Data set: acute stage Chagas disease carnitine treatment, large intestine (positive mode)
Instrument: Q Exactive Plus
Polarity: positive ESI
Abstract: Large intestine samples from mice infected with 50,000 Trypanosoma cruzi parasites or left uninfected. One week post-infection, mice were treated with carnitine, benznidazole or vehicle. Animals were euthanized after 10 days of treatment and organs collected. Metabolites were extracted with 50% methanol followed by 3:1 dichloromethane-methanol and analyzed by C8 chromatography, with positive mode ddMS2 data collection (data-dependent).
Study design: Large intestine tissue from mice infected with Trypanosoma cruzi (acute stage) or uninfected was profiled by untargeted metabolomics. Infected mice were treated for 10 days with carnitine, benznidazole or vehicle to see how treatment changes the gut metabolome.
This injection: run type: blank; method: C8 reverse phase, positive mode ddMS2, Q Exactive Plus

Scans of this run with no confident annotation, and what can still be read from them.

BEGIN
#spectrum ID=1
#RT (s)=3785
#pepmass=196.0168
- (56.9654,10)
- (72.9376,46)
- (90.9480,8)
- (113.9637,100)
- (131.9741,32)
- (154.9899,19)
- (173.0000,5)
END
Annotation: Reads as inorganic or metal-containing ion. (p = 0.80)

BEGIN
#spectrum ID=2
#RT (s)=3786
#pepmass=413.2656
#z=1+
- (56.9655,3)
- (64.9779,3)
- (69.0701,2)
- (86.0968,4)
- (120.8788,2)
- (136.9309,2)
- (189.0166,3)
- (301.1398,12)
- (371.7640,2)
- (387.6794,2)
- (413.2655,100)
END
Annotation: Small ions: 86.0968 C5H12N+, 69.0701 C5H9+. No confident formula. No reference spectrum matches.

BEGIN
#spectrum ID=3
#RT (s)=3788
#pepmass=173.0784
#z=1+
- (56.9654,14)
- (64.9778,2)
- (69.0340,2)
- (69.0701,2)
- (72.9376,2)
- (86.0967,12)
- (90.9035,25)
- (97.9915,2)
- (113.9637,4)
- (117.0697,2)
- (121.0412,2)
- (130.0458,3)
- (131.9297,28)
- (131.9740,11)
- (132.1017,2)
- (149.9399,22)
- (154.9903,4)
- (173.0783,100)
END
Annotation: No confident formula. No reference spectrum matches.
